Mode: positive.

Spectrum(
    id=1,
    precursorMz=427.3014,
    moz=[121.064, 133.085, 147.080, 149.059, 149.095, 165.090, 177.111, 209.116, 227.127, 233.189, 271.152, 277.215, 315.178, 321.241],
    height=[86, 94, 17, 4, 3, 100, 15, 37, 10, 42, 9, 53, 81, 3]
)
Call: Tentatively CC(C)(C)CC(C)(C)c1ccc(OCCOCCOCCOCCOCCO)cc1 (C24H42O6, [M+H]+). Confidence 0.69. RT 13.2 min.
Candidates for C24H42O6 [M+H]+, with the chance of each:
CC(C)(C)CC(C)(C)c1ccc(OCCOCCOCCOCCOCCO)cc1, p=0.69
CCCCCC(C)(C)c1ccc(OCCOCCOCCOCCOCCO)cc1, p=0.04
other, p=0.27
Peak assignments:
121.064 C8H9O+
147.080 C10H11O+
165.090 C10H13O2+
209.116 C12H17O3+
227.127 C12H19O4+
233.189 C16H25O+
271.152 C14H23O5+
277.215 C18H29O2+
315.178 C16H27O6+

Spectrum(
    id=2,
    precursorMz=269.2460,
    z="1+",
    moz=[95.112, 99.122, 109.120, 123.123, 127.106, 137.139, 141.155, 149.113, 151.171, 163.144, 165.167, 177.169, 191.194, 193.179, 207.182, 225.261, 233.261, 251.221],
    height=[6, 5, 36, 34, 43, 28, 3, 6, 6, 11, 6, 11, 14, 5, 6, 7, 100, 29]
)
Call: Ion formula C17H33O2+; adduct and structure open. A better scan would help confirm this. Some main peaks are unassigned, so the spectrum may be mixed. RT 13.3 min.

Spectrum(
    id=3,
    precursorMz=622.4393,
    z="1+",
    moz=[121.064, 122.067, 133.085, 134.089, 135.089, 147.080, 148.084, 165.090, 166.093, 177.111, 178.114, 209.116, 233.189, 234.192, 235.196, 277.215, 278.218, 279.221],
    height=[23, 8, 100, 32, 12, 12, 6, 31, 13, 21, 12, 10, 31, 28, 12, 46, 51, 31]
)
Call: By mass alone: 133.085 C6H13O3+, 121.064 C8H9O+. RT 13.3 min.

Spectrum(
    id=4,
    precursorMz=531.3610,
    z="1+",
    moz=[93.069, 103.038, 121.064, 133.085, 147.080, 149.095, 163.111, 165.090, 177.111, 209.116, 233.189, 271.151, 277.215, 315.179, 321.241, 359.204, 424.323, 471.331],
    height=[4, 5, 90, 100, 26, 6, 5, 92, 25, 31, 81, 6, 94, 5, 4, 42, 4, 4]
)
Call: Best ion formula, uncertain: C27H51N2O8+. Confidence 0.58. RT 13.3 min.
Candidates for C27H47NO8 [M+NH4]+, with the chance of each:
CC(C)(C)CC(C)(C)c1ccc(OCCOCCOCCOCCOCCOCCOC(N)=O)cc1 (in silico), p=0.20
other, p=0.80
Peak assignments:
93.069 C7H9+
103.038 C4H7O3+
121.064 C8H9O+
147.080 C10H11O+
149.095 C10H13O+
163.111 C11H15O+
165.090 C10H13O2+
209.116 C12H17O3+
233.189 C16H25O+
271.151 C14H23O5+
277.215 C18H29O2+
315.179 C16H27O6+
359.204 C18H31O7+

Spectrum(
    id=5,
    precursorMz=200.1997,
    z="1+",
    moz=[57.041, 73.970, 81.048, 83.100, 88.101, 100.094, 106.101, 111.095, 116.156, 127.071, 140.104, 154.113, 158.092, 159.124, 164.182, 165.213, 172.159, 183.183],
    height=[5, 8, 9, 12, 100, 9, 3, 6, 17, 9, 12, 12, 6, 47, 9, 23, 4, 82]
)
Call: Best ion formula, uncertain: C12H26NO+. Some main peaks are unassigned, so the spectrum may be mixed. RT 13.4 min.

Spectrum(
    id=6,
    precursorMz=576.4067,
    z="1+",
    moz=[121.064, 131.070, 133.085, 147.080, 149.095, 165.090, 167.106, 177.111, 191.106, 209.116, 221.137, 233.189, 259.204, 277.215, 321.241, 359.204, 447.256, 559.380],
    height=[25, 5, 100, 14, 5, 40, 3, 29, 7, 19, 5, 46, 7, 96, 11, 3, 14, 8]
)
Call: Tentatively Anapoe-X-114, CC(C)(C)CC(C)(C)c1ccc(OCCOCCOCCOCCOCCOCCOCCOCCO)cc1 (C30H54O9, [M+NH4]+). Confidence 0.61. RT 13.4 min.
Candidates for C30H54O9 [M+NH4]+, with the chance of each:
Anapoe-X-114, CC(C)(C)CC(C)(C)c1ccc(OCCOCCOCCOCCOCCOCCOCCOCCO)cc1, p=0.61
other, p=0.39
Peak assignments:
121.064 C8H9O+
131.070 C6H11O3+
133.085 C6H13O3+
147.080 C10H11O+
149.095 C10H13O+
165.090 C10H13O2+
177.111 C8H17O4+
191.106 C12H15O2+
209.116 C12H17O3+
221.137 C10H21O5+
233.189 C16H25O+
259.204 C18H27O+
277.215 C18H29O2+
447.256 C22H39O9+
559.380 C30H55O9+ loss of NH3

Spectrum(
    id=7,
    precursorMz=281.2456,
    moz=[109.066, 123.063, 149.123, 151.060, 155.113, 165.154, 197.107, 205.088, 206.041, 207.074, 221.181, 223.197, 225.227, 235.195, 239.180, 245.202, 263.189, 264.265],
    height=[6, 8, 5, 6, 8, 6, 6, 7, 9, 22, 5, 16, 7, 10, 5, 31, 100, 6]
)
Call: Ion formula C18H33O2+; adduct and structure open. A better scan would help confirm this. Some main peaks are unassigned, so the spectrum may be mixed. RT 13.6 min.

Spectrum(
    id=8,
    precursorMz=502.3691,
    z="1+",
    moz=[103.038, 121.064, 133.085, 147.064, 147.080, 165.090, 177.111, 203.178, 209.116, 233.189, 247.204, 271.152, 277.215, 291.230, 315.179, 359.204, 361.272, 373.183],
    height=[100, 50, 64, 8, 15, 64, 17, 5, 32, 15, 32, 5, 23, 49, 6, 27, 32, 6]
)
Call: [M+NH4]+ of C27H48O7; a weak lead is CCCCCCCCCc1ccc(OCCOCCOCCOCCOCCOCCO)cc1 or something close to it. Confidence 0.51. RT 13.6 min.
Candidates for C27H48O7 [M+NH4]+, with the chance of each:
CCCCCCCCCc1ccc(OCCOCCOCCOCCOCCOCCO)cc1, p=0.21
CCCCCCC(C)(C)c1ccc(OCCOCCOCCOCCOCCOCCO)cc1, p=0.09
other, p=0.70
Peak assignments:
103.038 C4H7O3+
121.064 C8H9O+
147.064 C6H11O4+
147.080 C10H11O+
165.090 C10H13O2+
203.178 C15H23+
209.116 C12H17O3+
233.189 C16H25O+
247.204 C17H27O+
271.152 C14H23O5+
315.179 C16H27O6+
359.204 C18H31O7+

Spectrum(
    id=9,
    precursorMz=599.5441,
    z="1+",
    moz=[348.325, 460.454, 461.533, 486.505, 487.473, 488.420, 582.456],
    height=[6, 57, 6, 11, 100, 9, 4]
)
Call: Ion formula C35H67N8+; adduct and structure open. A better scan would help confirm this. RT 13.7 min.

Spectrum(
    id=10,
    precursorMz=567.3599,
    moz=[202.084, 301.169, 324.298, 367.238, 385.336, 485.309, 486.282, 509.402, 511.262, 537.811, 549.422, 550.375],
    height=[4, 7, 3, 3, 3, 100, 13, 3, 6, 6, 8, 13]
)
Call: Best ion formula, uncertain: C30H51N2O8+. A better scan would help confirm this. Confidence 0.73. RT 13.7 min.
Peak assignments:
301.169 C21H21N2+
485.309 C26H45O8+ loss of C4H6N2
486.282 C28H40NO6+ loss of C2H11NO2

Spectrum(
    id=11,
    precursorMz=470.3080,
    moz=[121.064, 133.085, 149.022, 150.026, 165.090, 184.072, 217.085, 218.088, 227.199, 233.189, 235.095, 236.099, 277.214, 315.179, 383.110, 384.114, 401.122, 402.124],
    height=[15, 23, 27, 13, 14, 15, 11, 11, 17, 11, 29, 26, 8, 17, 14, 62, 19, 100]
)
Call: By mass alone: 133.085 C6H13O3+. RT 13.7 min.

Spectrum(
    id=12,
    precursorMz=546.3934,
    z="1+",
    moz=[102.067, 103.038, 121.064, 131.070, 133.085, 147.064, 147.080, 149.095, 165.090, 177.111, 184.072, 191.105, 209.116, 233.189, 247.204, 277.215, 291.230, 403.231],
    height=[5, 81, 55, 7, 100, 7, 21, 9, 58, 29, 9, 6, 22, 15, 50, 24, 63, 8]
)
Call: [M+NH4]+ of C29H52O8; a weak lead is CCCCCCCCCc1ccc(OCCOCCOCCOCCOCCOCCOCCO)cc1 or something close to it. Confidence 0.51. RT 13.7 min.
Candidates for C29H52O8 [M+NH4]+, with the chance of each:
CCCCCCCCCc1ccc(OCCOCCOCCOCCOCCOCCOCCO)cc1, p=0.21
CCCCCCC(C)(C)c1ccc(OCCOCCOCCOCCOCCOCCOCCO)cc1, p=0.17
other, p=0.62
Peak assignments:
103.038 C4H7O3+
121.064 C8H9O+
131.070 C6H11O3+
147.064 C6H11O4+
147.080 C10H11O+
149.095 C10H13O+
165.090 C10H13O2+
191.105 C12H15O2+
209.116 C12H17O3+
233.189 C16H25O+
247.204 C17H27O+
277.215 C18H29O2+
291.230 C19H31O2+
403.231 C20H35O8+

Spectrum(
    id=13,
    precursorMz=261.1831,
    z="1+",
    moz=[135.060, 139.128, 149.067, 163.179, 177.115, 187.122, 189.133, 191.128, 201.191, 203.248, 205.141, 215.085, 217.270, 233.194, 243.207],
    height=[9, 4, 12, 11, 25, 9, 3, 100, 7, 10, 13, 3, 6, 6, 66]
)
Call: Ion formula C17H25O2+; adduct and structure open. A better scan would help confirm this. Some main peaks are unassigned, so the spectrum may be mixed. RT 13.8 min.

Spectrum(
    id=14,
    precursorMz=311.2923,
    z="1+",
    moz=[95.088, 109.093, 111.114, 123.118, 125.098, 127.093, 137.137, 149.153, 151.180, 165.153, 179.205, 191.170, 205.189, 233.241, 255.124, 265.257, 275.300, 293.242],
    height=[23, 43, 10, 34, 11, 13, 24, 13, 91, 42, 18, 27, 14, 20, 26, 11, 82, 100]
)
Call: Best ion formula, uncertain: C20H39O2+. Some main peaks are unassigned, so the spectrum may be mixed. RT 13.9 min.

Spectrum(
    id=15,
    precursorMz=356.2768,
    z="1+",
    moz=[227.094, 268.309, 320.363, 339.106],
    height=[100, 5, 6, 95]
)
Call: Ion formula C20H38NO4+; adduct and structure open. A better scan would help confirm this. Some main peaks are unassigned, so the spectrum may be mixed. RT 13.9 min.

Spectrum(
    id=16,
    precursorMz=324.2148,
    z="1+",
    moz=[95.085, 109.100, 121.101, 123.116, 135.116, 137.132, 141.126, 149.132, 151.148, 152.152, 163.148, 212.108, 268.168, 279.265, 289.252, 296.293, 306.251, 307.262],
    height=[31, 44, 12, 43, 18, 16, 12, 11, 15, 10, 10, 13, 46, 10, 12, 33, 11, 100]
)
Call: Best ion formula, uncertain: C18H30NO4+. RT 13.9 min.

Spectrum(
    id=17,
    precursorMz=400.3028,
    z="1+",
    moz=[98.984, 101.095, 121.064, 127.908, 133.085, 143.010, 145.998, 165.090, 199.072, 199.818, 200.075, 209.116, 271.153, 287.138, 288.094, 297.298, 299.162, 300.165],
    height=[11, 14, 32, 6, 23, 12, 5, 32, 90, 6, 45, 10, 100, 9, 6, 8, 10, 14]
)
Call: Likely Triton X-45(n=4), CC(C)(C)CC(C)(C)c1ccc(OCCOCCOCCOCCO)cc1 (C22H38O5, [M+NH4]+). Class: Benzene and substituted derivatives. Confidence 0.70. RT 14.0 min.
Candidates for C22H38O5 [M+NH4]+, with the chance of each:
Triton X-45(n=4), CC(C)(C)CC(C)(C)c1ccc(OCCOCCOCCOCCO)cc1, p=0.70
other, p=0.30
Peak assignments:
101.095 C6H13O+
121.064 C8H9O+
165.090 C10H13O2+
209.116 C12H17O3+
271.153 C14H23O5+ (piece *c1ccc(OCCOCCOCCOCCO)cc1)

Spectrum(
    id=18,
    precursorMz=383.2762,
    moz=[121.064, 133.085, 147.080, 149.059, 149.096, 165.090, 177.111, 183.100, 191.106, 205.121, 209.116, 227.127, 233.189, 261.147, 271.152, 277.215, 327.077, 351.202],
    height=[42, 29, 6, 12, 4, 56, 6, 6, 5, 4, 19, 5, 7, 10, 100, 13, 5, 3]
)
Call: Likely Triton X-45(n=4), CC(C)(C)CC(C)(C)c1ccc(OCCOCCOCCOCCO)cc1 (C22H38O5, [M+H]+). Confidence 0.75. RT 14.0 min.
Candidates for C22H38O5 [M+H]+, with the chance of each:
Triton X-45(n=4), CC(C)(C)CC(C)(C)c1ccc(OCCOCCOCCOCCO)cc1, p=0.75
other, p=0.25
Peak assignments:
121.064 C8H9O+
147.080 C10H11O+
149.059 C9H9O2+
165.090 C10H13O2+
183.100 C10H15O3+
191.106 C12H15O2+
209.116 C12H17O3+
227.127 C12H19O4+
233.189 C16H25O+ (piece *CCOc1ccc(C(C)(C)CC(C)(C)C)cc1)
271.152 C14H23O5+ (piece *c1ccc(OCCOCCOCCOCCO)cc1)
277.215 C18H29O2+ (piece *CCOCCOc1ccc(C(C)(C)CC(C)(C)C)cc1)

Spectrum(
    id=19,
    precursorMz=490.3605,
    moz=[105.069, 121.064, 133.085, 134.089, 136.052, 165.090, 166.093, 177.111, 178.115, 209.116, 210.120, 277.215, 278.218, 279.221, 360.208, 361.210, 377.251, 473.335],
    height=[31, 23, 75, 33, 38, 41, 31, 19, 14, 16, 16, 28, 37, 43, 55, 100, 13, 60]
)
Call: Best ion formula, uncertain: C26H50NO7+. The selected precursor is its M+2 isotope peak. RT 14.1 min.

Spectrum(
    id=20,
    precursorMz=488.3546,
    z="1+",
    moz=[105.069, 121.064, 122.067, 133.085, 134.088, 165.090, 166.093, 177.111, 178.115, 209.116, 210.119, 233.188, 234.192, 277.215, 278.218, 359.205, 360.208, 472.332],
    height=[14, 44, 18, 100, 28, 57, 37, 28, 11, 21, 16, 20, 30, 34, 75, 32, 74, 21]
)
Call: Tentatively CC(C)(C)CC(C)(C)c1ccc(OCCOCCOCCOCCOCCOCCO)cc1 (C26H46O7, [M+NH4]+). RT 14.1 min.

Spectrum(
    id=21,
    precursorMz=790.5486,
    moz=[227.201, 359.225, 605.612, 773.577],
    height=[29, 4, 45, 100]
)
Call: Best ion formula, uncertain: C38H80NO15+. A better scan would help confirm this. Some main peaks are unassigned, so the spectrum may be mixed. RT 14.1 min.

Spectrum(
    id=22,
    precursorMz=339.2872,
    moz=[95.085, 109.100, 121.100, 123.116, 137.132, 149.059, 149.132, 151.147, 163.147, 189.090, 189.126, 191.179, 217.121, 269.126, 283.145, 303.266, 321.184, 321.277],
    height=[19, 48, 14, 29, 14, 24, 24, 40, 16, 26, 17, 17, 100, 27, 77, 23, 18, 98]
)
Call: Ion formula C21H39O3+; adduct and structure open. Confidence 0.99. RT 14.2 min.
Peak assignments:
95.085 C7H11+
109.100 C8H13+
121.100 C9H13+
123.116 C9H15+
137.132 C10H17+
149.132 C11H17+
151.147 C11H19+
163.147 C12H19+
191.179 C14H23+
303.266 C21H35O+ loss of 2 H2O
321.277 C21H37O2+ loss of H2O

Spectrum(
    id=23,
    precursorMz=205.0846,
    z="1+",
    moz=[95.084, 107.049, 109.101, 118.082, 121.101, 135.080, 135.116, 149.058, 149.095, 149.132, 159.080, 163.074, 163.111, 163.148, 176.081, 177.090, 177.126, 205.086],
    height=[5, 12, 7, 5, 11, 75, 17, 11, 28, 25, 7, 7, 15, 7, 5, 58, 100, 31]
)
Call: Best ion formula, uncertain: C12H13O3+. Confidence 0.71. RT 14.2 min.
Peak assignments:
107.049 C7H7O+ loss of C5H6O2
121.101 C9H13+ loss of C3O3
135.080 C9H11O+ loss of C3H2O2
149.058 C9H9O2+ loss of C3H4O
149.095 C10H13O+ loss of C2O2
159.080 C11H11O+ loss of CH2O2
163.074 C10H11O2+ loss of C2H2O
177.090 C11H13O2+ loss of CO
205.086 C12H13O3+ precursor

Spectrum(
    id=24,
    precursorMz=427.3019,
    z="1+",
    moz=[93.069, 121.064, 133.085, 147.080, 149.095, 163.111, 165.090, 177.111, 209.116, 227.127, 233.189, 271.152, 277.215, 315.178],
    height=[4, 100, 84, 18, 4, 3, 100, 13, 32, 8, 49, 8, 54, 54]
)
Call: Tentatively CC(C)(C)CC(C)(C)c1ccc(OCCOCCOCCOCCOCCO)cc1 (C24H42O6, [M+H]+). Confidence 0.69. RT 14.3 min.
Candidates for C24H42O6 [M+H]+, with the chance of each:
CC(C)(C)CC(C)(C)c1ccc(OCCOCCOCCOCCOCCO)cc1, p=0.69
CCCCCC(C)(C)c1ccc(OCCOCCOCCOCCOCCO)cc1, p=0.04
other, p=0.27
Peak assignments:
93.069 C7H9+
121.064 C8H9O+
147.080 C10H11O+
165.090 C10H13O2+
209.116 C12H17O3+
227.127 C12H19O4+
233.189 C16H25O+
271.152 C14H23O5+
277.215 C18H29O2+
315.178 C16H27O6+

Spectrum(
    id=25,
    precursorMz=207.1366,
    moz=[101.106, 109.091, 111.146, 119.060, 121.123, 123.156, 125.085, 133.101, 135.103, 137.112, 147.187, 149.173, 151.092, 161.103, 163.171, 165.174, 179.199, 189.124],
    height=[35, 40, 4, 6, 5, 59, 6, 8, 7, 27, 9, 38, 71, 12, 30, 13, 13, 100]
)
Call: Ion formula C13H19O2+; adduct and structure open. A better scan would help confirm this. Some main peaks are unassigned, so the spectrum may be mixed. RT 14.3 min.

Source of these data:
Sample origin: Homo sapiens
Instrument: LTQ Orbitrap Velos
Method: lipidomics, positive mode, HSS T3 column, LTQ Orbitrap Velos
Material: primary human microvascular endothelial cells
Extract: MPLEx chloroform phase (lipids)
Time: 24 h
Treatment: mock infection
Data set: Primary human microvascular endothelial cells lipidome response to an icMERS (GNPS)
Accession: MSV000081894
